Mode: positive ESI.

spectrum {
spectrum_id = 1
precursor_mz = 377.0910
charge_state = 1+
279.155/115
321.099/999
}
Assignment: Likely calcium adduct ion: CaC17H21O7+. This scan alone may not settle the call. (p = 0.67). It comes off at 1233 s.

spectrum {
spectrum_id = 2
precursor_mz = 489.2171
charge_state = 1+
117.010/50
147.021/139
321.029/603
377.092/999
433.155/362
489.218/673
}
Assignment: Losses from the precursor: C4H8 to 433.155. Ranked ion formulas (unconfirmed): C23H39O7P2+ (score 0.39, explains 100%); C28H35NaO4P+ (score 0.09, explains 100%). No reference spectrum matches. It comes off at 1229 s.

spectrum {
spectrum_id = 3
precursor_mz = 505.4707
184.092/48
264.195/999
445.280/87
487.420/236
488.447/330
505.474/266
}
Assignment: Best ion formula, uncertain: C30H62N2NaO2+. This ion alone may not settle the call. It comes off at 1216 s.

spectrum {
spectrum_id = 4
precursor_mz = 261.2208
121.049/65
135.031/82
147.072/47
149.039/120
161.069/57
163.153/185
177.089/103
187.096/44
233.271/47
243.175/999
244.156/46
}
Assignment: Best ion formula, uncertain: C18H29O+. This scan alone may not settle the call. Much of the strong signal is not assigned to this ion. It comes off at 1209 s.

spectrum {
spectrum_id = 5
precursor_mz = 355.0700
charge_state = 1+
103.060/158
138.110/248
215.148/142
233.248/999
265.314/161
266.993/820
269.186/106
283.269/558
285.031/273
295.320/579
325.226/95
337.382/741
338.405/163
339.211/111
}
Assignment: Likely siloxane background ion. This scan alone may not settle the call. (p = 0.93). It comes off at 1220 s.

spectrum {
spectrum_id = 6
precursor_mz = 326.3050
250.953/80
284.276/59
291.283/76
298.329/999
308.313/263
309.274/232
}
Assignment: The ion is C20H40NO2+. This scan alone may not settle the call. Much of the strong signal is not assigned to this ion. It comes off at 1205 s.

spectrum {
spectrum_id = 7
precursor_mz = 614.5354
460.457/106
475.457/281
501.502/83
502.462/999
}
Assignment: Likely inorganic or metal-containing ion. This scan alone may not settle the call. (p = 0.78). It comes off at 1225 s.

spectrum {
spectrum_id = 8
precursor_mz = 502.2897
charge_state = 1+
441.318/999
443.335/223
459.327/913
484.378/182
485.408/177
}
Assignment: The ion is C23H46NNaO7P+. This scan alone may not settle the call. Much of the strong signal is not assigned to this ion. It comes off at 1222 s.

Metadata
Sample origin: Homo sapiens
Instrument: LTQ Orbitrap Velos
Preparation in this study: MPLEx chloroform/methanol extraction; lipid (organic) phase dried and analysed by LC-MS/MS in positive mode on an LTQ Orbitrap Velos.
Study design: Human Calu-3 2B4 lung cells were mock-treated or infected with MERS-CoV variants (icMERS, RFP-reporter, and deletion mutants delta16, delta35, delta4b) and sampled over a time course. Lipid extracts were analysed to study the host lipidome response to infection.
Material: Calu-3 2B4 cells
Time: 12 hours
Method: lipidomics, positive mode
Treatment: mock infection
Project: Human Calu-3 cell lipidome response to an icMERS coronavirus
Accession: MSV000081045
